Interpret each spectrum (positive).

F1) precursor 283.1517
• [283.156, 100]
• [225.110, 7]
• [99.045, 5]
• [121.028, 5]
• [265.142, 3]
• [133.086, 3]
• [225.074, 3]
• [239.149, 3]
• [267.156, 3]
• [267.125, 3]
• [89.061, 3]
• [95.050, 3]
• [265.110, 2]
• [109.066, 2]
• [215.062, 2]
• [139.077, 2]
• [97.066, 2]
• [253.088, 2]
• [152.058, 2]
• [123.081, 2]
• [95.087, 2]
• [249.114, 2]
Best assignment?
Losses from the precursor: H2O to 265.142. Low-mass fragments fit 99.045 C5H7O2+. Eluted at 1.2 min.

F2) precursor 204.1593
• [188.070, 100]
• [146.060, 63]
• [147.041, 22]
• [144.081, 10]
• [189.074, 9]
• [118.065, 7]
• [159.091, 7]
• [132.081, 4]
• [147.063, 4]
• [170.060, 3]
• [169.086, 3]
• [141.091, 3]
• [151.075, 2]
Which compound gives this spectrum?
Best ion formula, uncertain: C10H22NO3+. A better scan would help confirm this. Much of the strong signal is not assigned to this ion. Eluted at 1.2 min.

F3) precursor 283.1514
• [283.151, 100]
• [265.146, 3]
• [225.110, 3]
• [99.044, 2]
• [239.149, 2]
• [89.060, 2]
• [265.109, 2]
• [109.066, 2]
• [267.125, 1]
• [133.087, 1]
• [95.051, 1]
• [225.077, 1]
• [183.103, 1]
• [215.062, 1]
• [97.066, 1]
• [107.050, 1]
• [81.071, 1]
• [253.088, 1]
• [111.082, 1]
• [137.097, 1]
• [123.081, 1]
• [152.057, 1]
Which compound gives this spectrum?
Peaks explained: 225.110 C10H18NaO4+, 99.044 C5H7O2+, 89.060 C4H9O2+. Best ion formula, uncertain: C13H24NaO5+. Eluted at 1.3 min.

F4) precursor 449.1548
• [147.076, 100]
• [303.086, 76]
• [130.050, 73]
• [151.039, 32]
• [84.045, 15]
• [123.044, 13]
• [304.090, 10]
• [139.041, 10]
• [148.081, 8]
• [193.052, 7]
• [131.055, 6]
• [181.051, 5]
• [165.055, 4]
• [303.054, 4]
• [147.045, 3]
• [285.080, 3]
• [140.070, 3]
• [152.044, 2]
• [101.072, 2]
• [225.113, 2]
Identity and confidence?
Fragments: 303.086 C16H15O6+, 151.039 C8H7O3+, 147.076 C5H11N2O3+, 130.050 C5H8NO3+, 123.044 C7H7O2+, 84.045 C4H6NO+. Likely formula C21H24N2O9 ([M+H]+, ion C21H25N2O9+). Estimated probability 0.88. Eluted at 1.2 min.
Possible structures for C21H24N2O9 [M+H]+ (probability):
NC(=O)CCC(NCc1c(O)cc(O)c2c1OC(c1ccc(O)c(O)c1)C(O)C2)C(=O)O (in silico): 0.15
not listed: 0.85

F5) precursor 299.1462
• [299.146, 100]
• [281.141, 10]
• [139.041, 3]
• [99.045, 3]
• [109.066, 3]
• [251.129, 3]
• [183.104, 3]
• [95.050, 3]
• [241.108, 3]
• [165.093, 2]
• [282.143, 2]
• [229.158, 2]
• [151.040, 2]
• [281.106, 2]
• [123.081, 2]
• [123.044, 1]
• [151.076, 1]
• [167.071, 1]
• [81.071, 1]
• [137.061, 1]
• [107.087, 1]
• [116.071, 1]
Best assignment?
Best ion formula, uncertain: C13H24NaO6+. A better scan would help confirm this. Eluted at 1.3 min.

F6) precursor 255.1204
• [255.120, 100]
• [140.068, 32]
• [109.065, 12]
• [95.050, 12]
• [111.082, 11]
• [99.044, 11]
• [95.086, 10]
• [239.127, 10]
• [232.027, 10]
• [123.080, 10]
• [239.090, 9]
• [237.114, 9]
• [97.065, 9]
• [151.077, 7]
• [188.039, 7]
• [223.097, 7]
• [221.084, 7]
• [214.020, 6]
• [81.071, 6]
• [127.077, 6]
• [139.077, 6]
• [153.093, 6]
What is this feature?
Low-mass fragments fit 99.044 C5H7O2+, 97.065 C6H9O+, 95.086 C7H11+. Eluted at 1.1 min.

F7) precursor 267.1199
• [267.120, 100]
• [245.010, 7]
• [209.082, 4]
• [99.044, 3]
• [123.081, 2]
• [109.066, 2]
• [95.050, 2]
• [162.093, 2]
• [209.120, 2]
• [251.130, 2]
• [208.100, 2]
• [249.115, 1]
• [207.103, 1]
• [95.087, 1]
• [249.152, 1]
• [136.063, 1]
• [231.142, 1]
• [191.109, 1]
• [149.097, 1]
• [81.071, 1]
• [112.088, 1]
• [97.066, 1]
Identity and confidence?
Best ion formula, uncertain: C12H20NaO5+. Eluted at 1.3 min.

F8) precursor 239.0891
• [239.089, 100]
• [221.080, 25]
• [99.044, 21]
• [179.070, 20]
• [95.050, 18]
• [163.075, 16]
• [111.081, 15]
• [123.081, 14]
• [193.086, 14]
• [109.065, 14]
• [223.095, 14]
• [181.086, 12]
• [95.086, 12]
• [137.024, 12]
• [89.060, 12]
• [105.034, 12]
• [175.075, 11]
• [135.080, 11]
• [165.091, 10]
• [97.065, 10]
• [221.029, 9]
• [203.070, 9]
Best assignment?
Low-mass fragments fit 111.081 C7H11O+, 109.065 C7H9O+, 99.044 C5H7O2+, 95.086 C7H11+, 95.050 C6H7O+. Formula candidates: C6H16N4O4P+ 0.26. Eluted at 1.2 min.

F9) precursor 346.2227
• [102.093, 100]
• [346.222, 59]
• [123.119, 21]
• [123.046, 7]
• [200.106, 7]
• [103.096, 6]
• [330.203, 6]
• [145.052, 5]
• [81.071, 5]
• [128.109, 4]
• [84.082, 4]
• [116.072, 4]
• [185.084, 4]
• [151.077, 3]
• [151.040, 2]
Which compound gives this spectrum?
Ion formula C17H32NO6+; adduct and structure open. A better scan would help confirm this. Much of the strong signal is not assigned to this ion. Eluted at 1.3 min.

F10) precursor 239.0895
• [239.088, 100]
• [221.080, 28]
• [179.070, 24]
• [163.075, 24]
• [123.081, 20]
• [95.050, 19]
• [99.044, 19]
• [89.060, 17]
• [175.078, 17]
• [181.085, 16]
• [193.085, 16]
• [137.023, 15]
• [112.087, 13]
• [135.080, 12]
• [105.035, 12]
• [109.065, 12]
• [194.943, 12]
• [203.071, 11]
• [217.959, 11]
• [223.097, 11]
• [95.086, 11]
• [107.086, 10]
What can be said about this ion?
Losses from the precursor: H2O to 221.080, CH2O2 to 193.085. Likely formula C10H16O5 ([M+Na]+, ion C10H16NaO5+). A better scan would help confirm this. Estimated probability 0.85. Eluted at 1.3 min.

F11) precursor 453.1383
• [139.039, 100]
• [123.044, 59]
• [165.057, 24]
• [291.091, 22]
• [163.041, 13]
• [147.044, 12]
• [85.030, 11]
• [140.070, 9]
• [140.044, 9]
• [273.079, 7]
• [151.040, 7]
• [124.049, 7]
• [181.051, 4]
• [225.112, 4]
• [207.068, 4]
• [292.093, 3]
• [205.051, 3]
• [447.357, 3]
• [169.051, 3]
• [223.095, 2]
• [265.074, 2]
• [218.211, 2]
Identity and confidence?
Tentatively Catechin 7-O-glucopyranoside, OCC1OC(Oc2cc(O)c3c(c2)OC(c2ccc(O)c(O)c2)C(O)C3)C(O)C(O)C1O or a related isomer (C21H24O11, [M+H]+). A better scan would help confirm this. Estimated probability 0.50. Eluted at 1.2 min.
Possible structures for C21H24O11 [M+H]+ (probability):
Catechin 7-O-glucopyranoside, OCC1OC(Oc2cc(O)c3c(c2)OC(c2ccc(O)c(O)c2)C(O)C3)C(O)C(O)C1O: 0.16
Catechin-5-O-glucoside, OCC1OC(Oc2cc(O)cc3c2CC(O)C(c2ccc(O)c(O)c2)O3)C(O)C(O)C1O: 0.10
Catechin 3-O-glucose, OCC1OC(OC2Cc3c(O)cc(O)cc3OC2c2ccc(O)c(O)c2)C(O)C(O)C1O: 0.06
Catechin 3'-glucoside, OCC1OC(Oc2cc(C3Oc4cc(O)cc(O)c4CC3O)ccc2O)C(O)C(O)C1O: 0.04
Catechin 4'-O-glucopyranoside, OCC1OC(Oc2ccc(C3Oc4cc(O)cc(O)c4CC3O)cc2O)C(O)C(O)C1O: 0.03
not listed: 0.61

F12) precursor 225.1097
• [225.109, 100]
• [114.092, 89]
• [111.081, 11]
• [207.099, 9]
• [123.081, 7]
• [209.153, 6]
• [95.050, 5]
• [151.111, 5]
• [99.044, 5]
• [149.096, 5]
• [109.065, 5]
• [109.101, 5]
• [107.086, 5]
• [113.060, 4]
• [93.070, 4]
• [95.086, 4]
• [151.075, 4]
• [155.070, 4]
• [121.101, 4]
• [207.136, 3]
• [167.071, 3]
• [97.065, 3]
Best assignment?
Fragments: 207.099 C10H16NaO3+, 111.081 C7H11O+. Best ion formula, uncertain: C10H18NaO4+. Eluted at 1.2 min.

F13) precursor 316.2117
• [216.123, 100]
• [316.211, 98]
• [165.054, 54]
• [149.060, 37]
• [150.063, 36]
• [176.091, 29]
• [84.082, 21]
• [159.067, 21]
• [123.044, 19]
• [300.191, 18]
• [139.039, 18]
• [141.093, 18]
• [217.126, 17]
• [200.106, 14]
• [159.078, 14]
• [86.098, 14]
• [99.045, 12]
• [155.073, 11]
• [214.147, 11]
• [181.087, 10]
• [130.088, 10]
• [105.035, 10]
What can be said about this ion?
Main product ions: 216.123 C10H18NO4+, 176.091 C7H14NO4+, 165.054 C9H9O3+, 149.060 C9H9O2+, 139.039 C7H7O3+, 123.044 C7H7O2+. Best ion formula, uncertain: C16H30NO5+. Estimated probability 0.71. Eluted at 1.2 min.
Possible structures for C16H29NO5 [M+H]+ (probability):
COC(=O)CCC(=O)OCCN1C(C)(C)CC(O)CC1(C)C: 0.42
not listed: 0.58

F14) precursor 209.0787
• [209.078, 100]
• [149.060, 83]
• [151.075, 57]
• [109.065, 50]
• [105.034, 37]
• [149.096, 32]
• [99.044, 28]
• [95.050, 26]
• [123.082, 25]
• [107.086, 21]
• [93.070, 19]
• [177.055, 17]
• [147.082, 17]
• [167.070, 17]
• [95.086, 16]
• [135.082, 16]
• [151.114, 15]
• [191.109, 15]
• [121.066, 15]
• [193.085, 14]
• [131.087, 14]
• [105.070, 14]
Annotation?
Likely formula C9H14O4 ([M+Na]+, ion C9H14NaO4+). A better scan would help confirm this. Estimated probability 0.76. Eluted at 1.3 min.

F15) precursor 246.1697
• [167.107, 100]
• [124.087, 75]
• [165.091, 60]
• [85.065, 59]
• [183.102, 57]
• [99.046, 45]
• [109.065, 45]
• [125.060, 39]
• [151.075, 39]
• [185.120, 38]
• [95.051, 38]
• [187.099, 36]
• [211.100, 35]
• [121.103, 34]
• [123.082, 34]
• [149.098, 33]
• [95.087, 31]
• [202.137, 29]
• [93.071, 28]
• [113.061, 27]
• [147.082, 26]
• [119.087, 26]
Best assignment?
Main product ions: 183.102 C10H15O3+, 167.107 C10H15O2+, 165.091 C10H13O2+, 125.060 C7H9O2+, 109.065 C7H9O+, 85.065 C5H9O+. Best ion formula, uncertain: C12H24NO4+. Eluted at 1.3 min.

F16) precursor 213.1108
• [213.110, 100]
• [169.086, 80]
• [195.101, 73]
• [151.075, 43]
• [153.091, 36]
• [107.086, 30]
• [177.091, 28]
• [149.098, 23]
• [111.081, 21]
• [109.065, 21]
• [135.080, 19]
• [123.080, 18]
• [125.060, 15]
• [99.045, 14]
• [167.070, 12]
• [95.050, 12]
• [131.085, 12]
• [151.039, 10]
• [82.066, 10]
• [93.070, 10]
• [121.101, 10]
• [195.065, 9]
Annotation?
Losses from the precursor: H2O to 195.101, 2 H2O to 177.091, C2H6O to 167.070. Low-mass fragments fit 125.060 C7H9O2+, 111.081 C7H11O+, 109.065 C7H9O+, 107.086 C8H11+, 95.050 C6H7O+. Eluted at 1.3 min.

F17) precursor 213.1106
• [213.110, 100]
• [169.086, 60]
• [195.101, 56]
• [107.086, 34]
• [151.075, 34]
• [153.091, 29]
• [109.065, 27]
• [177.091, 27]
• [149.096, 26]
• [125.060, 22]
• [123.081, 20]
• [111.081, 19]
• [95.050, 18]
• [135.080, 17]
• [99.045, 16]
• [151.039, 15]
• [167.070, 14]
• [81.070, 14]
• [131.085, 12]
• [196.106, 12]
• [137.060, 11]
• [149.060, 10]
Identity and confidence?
Losses from the precursor: H2O to 195.101, 2 H2O to 177.091, C2H6O to 167.070. Low-mass fragments fit 125.060 C7H9O2+, 111.081 C7H11O+, 109.065 C7H9O+, 107.086 C8H11+, 95.050 C6H7O+. Eluted at 1.2 min.

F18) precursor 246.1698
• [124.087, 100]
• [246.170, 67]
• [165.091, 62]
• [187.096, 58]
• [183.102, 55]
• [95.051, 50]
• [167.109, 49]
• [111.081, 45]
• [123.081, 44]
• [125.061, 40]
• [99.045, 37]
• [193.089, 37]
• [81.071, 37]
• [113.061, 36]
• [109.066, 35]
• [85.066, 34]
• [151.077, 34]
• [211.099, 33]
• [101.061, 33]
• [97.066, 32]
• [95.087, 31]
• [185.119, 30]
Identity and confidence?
Losses from the precursor: C3H9N to 187.096. Ion formula C12H24NO4+; adduct and structure open. Eluted at 1.2 min.

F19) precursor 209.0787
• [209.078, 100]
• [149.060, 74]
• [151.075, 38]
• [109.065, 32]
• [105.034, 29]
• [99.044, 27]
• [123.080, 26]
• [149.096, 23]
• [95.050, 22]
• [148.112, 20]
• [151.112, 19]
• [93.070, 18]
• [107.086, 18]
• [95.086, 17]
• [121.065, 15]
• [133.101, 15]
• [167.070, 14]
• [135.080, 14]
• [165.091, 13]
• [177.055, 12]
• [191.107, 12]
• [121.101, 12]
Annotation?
Likely formula C9H14O4 ([M+Na]+, ion C9H14NaO4+). A better scan would help confirm this. Estimated probability 0.80. Eluted at 1.2 min.

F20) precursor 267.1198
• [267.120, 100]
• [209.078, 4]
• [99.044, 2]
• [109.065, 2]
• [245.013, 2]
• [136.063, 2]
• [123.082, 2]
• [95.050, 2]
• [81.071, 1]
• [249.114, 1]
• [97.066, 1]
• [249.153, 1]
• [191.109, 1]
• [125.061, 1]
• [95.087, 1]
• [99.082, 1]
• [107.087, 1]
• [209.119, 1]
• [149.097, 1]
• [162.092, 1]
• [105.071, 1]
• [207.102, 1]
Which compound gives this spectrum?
Assigned ions: 209.078 C9H14NaO4+, 207.102 C12H15O3+, 109.065 C7H9O+, 105.071 C8H9+, 99.044 C5H7O2+. Best ion formula, uncertain: C12H20NaO5+. Eluted at 1.2 min.

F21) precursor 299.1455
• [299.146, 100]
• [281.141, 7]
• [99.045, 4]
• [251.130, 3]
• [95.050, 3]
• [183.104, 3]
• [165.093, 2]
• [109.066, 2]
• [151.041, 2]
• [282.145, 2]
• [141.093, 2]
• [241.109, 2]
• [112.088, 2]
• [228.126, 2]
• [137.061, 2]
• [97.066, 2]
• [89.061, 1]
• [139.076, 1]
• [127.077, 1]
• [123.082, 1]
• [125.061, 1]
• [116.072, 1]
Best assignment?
Best ion formula, uncertain: C11H19N6O4+. A better scan would help confirm this. Eluted at 1.2 min.

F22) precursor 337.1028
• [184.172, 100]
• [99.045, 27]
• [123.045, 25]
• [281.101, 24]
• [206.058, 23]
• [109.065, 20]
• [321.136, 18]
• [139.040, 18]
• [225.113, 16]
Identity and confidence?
Low-mass fragments fit 139.040 C7H7O3+, 123.045 C7H7O2+, 109.065 C7H9O+. Eluted at 1.3 min.

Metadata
Listed for the study as a whole: Homo sapiens, environmental samples
Mass spectrometer: Orbitrap (Q-Exactive)
Preparation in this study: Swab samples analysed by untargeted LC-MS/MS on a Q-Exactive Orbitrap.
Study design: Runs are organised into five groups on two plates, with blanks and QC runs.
Material: swab
